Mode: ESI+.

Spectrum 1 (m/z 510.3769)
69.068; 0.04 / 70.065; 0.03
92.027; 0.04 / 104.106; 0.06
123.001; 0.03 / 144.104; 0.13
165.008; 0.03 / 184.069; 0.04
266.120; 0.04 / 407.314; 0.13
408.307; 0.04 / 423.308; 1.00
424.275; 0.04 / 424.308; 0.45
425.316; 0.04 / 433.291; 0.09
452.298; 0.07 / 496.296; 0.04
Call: Best ion formula, uncertain: C29H52NO6+. This spectrum alone may not be enough to confirm it. Confidence 0.52. Eluted at 2.7 min.
Peak assignments: 104.106 C5H14NO+ | 407.314 C25H43O4+ (loss of C4H9NO2) | 423.308 C25H43O5+ (loss of C4H9NO) | 424.308 C24H42NO5+ (loss of C5H10O) | 433.291 C26H41O5+ (loss of C3H11NO) | 452.298 C25H42NO6+ (loss of C4H10)

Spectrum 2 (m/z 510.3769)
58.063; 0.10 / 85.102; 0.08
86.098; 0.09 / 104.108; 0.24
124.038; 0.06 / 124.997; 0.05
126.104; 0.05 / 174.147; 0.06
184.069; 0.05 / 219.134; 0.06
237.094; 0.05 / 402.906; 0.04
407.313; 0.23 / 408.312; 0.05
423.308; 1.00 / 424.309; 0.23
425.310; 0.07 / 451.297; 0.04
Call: Low-mass fragments fit 104.108 C5H14NO+, 86.098 C5H12N+, 85.102 C6H13+. Eluted at 2.8 min.

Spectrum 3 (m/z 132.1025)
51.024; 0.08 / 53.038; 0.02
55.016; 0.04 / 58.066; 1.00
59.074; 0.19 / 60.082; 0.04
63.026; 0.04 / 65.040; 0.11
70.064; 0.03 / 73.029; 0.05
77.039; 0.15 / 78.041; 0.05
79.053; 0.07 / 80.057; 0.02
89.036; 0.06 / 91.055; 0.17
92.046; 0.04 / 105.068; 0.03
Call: C6H14NO2+; most likely C6H13NO2 as [M+H]+. No structure assigned. Confidence 0.71. Eluted at 2.8 min.
Ranked candidates: Alanine betaine, CC(C(=O)[O-])[N+](C)(C)C as [M+H]+, p=0.32 | (2-methoxy-2-oxoethyl)-trimethylazanium, COC(=O)C[N+](C)(C)C as [M]+, p=0.07 | Beta-alanine betaine, C[N+](C)(C)CCC(=O)[O-] as [M+H]+, p=0.04 | (3-hydroxy-2-oxopropyl)-trimethylazanium, C[N+](C)(C)CC(=O)CO as [M]+, p=0.04 | none of these, p=0.53
Peak assignments: 51.024 C4H3+ (loss of C2H11NO2) | 58.066 C3H8N+ (loss of C3H6O2) | 65.040 C5H5+ (loss of CH9NO2) | 73.029 C3H5O2+ (loss of C3H9N) | 79.053 C6H7+ (loss of 2 H2O + NH3)

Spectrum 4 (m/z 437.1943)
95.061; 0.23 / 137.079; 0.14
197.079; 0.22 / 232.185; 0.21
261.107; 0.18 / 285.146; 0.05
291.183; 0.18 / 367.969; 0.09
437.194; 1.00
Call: Best ion formula, uncertain: C24H30NaO6+. This scan alone may not settle the call. Eluted at 2.8 min.

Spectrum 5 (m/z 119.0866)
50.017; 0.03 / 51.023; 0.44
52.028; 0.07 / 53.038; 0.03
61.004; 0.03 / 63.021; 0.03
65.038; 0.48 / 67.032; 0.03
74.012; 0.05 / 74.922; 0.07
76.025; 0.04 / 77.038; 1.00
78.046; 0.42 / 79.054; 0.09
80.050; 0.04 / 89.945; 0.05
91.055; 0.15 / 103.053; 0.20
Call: Precursor loses C2H4 to 91.055. Low-mass fragments fit 91.055 C7H7+, 79.054 C6H7+. Eluted at 2.8 min.

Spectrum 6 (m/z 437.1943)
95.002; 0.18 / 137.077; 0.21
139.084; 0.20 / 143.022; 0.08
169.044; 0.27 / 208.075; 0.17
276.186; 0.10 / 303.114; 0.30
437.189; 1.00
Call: Best ion formula, uncertain: C24H30NaO6+. This scan alone may not settle the call. Eluted at 2.8 min.

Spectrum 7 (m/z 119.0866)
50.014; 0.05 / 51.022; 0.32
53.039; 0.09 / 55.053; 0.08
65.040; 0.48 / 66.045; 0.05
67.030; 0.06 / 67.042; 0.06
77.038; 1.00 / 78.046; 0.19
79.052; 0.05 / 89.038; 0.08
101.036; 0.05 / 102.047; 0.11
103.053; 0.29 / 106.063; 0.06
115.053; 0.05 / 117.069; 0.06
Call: Low-mass fragments fit 65.040 C5H5+, 53.039 C4H5+. Eluted at 2.8 min.

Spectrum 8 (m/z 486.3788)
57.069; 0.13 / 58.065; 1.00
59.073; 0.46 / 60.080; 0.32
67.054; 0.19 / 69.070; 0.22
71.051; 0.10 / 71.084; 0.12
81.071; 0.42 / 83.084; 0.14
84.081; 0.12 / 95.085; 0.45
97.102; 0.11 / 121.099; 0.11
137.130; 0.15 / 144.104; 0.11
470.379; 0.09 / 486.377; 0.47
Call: Best ion formula, uncertain: C27H52NO6+. This scan alone may not settle the call. Confidence 0.80. Eluted at 2.8 min.
Peak assignments: 57.069 C4H9+ | 58.065 C3H8N+ | 60.080 C3H10N+ | 67.054 C5H7+ | 69.070 C5H9+ | 71.084 C5H11+ | 81.071 C6H9+ | 83.084 C6H11+ | 84.081 C5H10N+ | 95.085 C7H11+ | 97.102 C7H13+ | 486.377 C27H52NO6+ (precursor)

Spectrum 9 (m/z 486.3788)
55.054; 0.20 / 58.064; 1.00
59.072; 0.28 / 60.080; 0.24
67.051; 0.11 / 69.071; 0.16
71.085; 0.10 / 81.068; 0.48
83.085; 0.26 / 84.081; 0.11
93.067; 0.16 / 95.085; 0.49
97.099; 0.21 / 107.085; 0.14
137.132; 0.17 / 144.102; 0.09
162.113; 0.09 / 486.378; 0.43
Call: Best ion formula, uncertain: C27H52NO6+. This scan alone may not settle the call. Confidence 0.80. Eluted at 2.8 min.
Peak assignments: 55.054 C4H7+ | 58.064 C3H8N+ | 60.080 C3H10N+ | 69.071 C5H9+ | 71.085 C5H11+ | 81.068 C6H9+ | 83.085 C6H11+ | 84.081 C5H10N+ | 95.085 C7H11+ | 107.085 C8H11+ | 137.132 C10H17+ | 144.102 C7H14NO2+ | 162.113 C7H16NO3+ | 486.378 C27H52NO6+ (precursor)

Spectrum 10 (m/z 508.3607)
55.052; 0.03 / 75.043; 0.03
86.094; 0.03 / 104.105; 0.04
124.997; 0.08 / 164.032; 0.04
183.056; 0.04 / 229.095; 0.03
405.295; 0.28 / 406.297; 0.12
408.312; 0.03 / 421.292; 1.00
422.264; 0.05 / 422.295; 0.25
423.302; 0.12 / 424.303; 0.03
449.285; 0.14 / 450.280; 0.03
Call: Best ion formula, uncertain: C27H51NNaO6+. Another ion of the same compound would help confirm this. Confidence 0.76. Eluted at 2.9 min.
Peak assignments: 164.032 C6H7NNaO3+ | 405.295 C23H42NaO4+ (loss of C4H9NO2) | 449.285 C24H42NaO6+ (loss of C3H9N)

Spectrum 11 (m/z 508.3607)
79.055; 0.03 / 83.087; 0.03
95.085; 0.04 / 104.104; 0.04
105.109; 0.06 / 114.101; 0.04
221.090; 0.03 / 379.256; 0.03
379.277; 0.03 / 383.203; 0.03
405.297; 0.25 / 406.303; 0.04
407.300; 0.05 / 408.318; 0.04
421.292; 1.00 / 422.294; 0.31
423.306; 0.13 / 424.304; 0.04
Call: Best ion formula, uncertain: C27H51NNaO6+. Another ion of the same compound would help confirm this. Confidence 0.80. Eluted at 2.9 min.
Peak assignments: 95.085 C7H11+

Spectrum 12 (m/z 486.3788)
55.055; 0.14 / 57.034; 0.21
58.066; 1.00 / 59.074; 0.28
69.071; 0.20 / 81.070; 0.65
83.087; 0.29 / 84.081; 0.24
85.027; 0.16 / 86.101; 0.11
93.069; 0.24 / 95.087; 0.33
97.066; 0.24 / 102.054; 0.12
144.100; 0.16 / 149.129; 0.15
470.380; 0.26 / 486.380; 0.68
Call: Best ion formula, uncertain: C27H52NO6+. This scan alone may not settle the call. Confidence 0.80. Eluted at 2.9 min.
Peak assignments: 55.055 C4H7+ | 57.034 C3H5O+ | 58.066 C3H8N+ | 69.071 C5H9+ | 81.070 C6H9+ | 83.087 C6H11+ | 84.081 C5H10N+ | 85.027 C4H5O2+ | 93.069 C7H9+ | 102.054 C4H8NO2+ | 486.380 C27H52NO6+ (precursor)

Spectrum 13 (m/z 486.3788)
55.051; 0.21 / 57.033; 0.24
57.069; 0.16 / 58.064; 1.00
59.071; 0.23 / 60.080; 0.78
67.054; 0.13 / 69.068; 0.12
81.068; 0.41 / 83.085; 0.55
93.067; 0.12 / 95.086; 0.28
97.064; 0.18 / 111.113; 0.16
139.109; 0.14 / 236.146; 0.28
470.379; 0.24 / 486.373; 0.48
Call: Best ion formula, uncertain: C27H52NO6+. Confidence 0.82. Eluted at 2.9 min.
Peak assignments: 57.033 C3H5O+ | 57.069 C4H9+ | 58.064 C3H8N+ | 60.080 C3H10N+ | 67.054 C5H7+ | 69.068 C5H9+ | 83.085 C6H11+ | 95.086 C7H11+ | 97.064 C6H9O+ | 486.373 C27H52NO6+ (precursor)

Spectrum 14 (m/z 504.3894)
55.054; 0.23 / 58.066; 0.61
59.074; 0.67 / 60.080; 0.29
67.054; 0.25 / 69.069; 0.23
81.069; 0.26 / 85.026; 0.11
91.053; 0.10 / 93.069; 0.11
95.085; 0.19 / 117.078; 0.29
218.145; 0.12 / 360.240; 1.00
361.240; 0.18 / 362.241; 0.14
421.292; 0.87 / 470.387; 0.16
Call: Best ion formula, uncertain: C27H54NO7+. Another ion of the same compound would help confirm this. Confidence 0.74. Eluted at 2.9 min.
Peak assignments: 55.054 C4H7+ | 58.066 C3H8N+ | 60.080 C3H10N+ | 67.054 C5H7+ | 69.069 C5H9+ | 81.069 C6H9+ | 91.053 C7H7+ | 93.069 C7H9+ | 95.085 C7H11+ | 360.240 C18H34NO6+ (loss of C9H20O)

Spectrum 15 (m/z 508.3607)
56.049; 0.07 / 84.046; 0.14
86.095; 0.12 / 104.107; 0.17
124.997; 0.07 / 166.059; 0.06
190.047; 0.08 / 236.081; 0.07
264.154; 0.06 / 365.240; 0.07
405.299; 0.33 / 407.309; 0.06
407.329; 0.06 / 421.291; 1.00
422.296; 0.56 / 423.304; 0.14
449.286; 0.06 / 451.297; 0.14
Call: Best ion formula, uncertain: C27H51NNaO6+. Another ion of the same compound would help confirm this. Confidence 0.80. Eluted at 2.9 min.
Peak assignments: 56.049 C3H6N+ | 84.046 C4H6NO+ | 86.095 C5H12N+ | 104.107 C5H14NO+ | 407.309 C23H44NaO4+ (loss of C4H7NO2) | 423.304 C23H44NaO5+ (loss of C4H7NO) | 449.286 C24H42NaO6+ (loss of C3H9N)

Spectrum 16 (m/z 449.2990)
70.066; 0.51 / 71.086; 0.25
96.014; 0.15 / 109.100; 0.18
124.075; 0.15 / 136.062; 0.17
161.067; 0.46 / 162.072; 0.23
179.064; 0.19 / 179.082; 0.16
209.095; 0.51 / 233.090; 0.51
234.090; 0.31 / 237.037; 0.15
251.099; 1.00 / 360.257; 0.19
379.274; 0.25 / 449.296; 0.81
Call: Low-mass fragments fit 71.086 C5H11+, 70.066 C4H8N+. Eluted at 3.0 min.

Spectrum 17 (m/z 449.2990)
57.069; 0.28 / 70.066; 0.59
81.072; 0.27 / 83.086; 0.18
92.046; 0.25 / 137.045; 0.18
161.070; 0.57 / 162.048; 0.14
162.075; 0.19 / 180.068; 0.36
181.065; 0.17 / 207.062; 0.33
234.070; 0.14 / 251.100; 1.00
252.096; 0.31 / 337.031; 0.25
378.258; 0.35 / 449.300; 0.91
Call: Low-mass fragments fit 83.086 C6H11+, 70.066 C4H8N+, 57.069 C4H9+. Eluted at 3.0 min.

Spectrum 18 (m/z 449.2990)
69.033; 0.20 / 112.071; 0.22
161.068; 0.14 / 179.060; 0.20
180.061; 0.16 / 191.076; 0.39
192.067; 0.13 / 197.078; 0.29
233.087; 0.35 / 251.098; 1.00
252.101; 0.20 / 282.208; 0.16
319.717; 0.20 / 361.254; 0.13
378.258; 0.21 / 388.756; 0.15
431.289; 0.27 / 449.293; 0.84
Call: Precursor loses H2O to 431.289. Eluted at 3.0 min.

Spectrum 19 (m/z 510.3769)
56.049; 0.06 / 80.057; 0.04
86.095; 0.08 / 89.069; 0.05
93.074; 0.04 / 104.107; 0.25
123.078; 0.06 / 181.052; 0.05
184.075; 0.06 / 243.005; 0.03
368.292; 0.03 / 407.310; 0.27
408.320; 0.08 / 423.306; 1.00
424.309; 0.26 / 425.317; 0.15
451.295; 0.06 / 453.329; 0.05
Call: Best ion formula, uncertain: C29H52NO6+. This spectrum alone may not be enough to confirm it. Confidence 0.53. Eluted at 3.0 min.
Peak assignments: 56.049 C3H6N+ | 104.107 C5H14NO+ | 184.075 C12H10NO+ | 423.306 C25H43O5+ (loss of C4H9NO)

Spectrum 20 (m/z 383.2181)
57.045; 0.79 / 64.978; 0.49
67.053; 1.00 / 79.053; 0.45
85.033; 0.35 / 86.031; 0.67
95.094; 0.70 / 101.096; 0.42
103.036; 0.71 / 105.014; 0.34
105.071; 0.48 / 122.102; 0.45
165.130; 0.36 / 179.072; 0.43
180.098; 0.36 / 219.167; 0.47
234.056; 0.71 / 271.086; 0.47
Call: Low-mass fragments fit 105.071 C8H9+, 57.045 C2H5N2+. Eluted at 3.1 min.

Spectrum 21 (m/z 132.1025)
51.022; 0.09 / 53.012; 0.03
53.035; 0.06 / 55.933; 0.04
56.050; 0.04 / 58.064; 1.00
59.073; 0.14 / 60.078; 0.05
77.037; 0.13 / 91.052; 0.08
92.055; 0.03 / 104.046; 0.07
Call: Composition C6H14NO2+; not identified further. This scan alone may not settle the call. Confidence 0.98. Eluted at 3.1 min.
Ranked candidates: Alanine betaine, CC(C(=O)[O-])[N+](C)(C)C as [M+H]+, p=0.26 | (2-methoxy-2-oxoethyl)-trimethylazanium, COC(=O)C[N+](C)(C)C as [M]+, p=0.05 | Beta-alanine betaine, C[N+](C)(C)CCC(=O)[O-] as [M+H]+, p=0.04 | (3-hydroxy-2-oxopropyl)-trimethylazanium, C[N+](C)(C)CC(=O)CO as [M]+, p=0.03 | none of these, p=0.62
Peak assignments: 51.022 C4H3+ (loss of C2H11NO2) | 58.064 C3H8N+ (loss of C3H6O2)

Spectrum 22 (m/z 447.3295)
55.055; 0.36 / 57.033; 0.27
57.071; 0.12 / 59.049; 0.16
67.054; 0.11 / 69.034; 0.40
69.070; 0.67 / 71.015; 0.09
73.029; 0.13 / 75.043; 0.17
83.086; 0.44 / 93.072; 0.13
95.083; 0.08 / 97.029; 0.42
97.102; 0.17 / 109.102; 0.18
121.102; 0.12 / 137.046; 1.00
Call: Low-mass fragments fit 121.102 C9H13+, 109.102 C8H13+, 97.102 C7H13+, 83.086 C6H11+, 75.043 C3H7O2+, 73.029 C3H5O2+, 69.070 C5H9+, 59.049 C3H7O+, 57.071 C4H9+, 57.033 C3H5O+, 55.055 C4H7+. Eluted at 3.1 min.

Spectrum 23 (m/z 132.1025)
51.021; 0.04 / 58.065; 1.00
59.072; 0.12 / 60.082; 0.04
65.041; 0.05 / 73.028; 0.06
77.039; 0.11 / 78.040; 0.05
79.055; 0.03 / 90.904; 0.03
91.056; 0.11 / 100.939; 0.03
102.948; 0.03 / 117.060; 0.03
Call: C6H14NO2+; most likely C6H13NO2 as [M+H]+. No structure assigned. This scan alone may not settle the call. Confidence 0.81. Eluted at 3.3 min.
Peak assignments: 58.065 C3H8N+ (loss of C3H6O2) | 73.028 C3H5O2+ (loss of C3H9N)

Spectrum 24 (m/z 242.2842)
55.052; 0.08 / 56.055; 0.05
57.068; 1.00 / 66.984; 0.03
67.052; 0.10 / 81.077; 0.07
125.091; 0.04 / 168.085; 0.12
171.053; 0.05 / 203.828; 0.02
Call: Composition C16H36N+; not identified further. This scan alone may not settle the call. Some main peaks are unassigned, so the spectrum may be mixed. Eluted at 3.3 min.

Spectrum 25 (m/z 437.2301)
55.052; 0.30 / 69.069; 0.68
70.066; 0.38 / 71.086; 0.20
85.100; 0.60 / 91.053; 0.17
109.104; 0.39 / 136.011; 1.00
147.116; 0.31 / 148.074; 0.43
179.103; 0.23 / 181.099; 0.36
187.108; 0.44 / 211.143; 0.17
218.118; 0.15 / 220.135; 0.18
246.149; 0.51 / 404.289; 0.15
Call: Low-mass fragments fit 85.100 C6H13+, 71.086 C5H11+, 70.066 C4H8N+, 69.069 C5H9+. Eluted at 3.3 min.

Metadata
Study organism: Marine sponges, algae and tunicates
Study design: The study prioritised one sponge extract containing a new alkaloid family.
Method: UPLC-QTOF MS/MS, Agilent 6545
Extract: n-BuOH partition of EtOH extract
Material: marine sponge n-BuOH extract
Data set: Marine Specimens Lab
Repository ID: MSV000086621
